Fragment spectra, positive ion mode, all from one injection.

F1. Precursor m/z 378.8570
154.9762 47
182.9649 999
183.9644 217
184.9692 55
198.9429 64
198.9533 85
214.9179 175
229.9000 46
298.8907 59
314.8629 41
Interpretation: Likely inorganic or metal-containing ion. RT 21 s.

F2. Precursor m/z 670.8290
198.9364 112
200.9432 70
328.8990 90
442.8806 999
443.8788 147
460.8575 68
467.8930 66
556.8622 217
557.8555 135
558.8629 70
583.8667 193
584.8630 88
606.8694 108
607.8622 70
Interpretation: Likely inorganic or metal-containing ion. RT 21 s.

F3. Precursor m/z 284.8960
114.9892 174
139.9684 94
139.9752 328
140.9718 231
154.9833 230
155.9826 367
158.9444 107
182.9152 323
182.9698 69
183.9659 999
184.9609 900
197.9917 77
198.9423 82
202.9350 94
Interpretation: Likely inorganic or metal-containing ion. RT 22 s.

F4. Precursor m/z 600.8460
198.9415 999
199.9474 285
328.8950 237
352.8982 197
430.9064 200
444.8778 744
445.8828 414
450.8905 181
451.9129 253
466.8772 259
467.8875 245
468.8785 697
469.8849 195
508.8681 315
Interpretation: Likely inorganic or metal-containing ion. RT 22 s.

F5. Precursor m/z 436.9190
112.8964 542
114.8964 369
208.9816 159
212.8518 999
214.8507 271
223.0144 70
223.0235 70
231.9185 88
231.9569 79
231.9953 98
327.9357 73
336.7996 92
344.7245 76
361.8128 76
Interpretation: Likely inorganic or metal-containing ion. RT 25 s.

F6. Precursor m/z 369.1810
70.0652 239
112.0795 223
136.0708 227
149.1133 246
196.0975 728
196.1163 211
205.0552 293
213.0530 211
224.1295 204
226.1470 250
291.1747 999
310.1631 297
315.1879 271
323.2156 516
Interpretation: Best ion formula, uncertain: C21H25N2O4+. RT 193 s.

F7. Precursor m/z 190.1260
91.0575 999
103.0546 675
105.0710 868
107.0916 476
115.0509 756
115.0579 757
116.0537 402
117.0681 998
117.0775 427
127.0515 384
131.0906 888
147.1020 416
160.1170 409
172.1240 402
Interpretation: Best ion formula, uncertain: C9H20NOS+. Some main peaks are unassigned, so the spectrum may be mixed. RT 265 s.

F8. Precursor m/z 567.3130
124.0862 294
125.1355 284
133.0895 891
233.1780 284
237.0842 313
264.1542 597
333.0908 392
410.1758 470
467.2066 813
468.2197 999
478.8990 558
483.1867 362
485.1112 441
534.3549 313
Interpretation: Best ion formula, uncertain: C25H52NaO10S+. The call may need more than this one scan. RT 613 s.

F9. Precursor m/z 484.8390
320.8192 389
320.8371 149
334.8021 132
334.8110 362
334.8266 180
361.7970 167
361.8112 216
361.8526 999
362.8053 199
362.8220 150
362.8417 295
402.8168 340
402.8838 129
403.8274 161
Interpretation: Likely inorganic or metal-containing ion. RT 994 s.

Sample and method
Source given for the study: cover crops
Preparation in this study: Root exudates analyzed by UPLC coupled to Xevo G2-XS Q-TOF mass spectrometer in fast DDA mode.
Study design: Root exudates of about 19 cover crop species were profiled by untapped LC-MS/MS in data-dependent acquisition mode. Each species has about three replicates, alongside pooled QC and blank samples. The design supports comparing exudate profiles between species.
Material: root exudate
Data set: CoverCrop RootExudates LCMS/MS DDA
Accession: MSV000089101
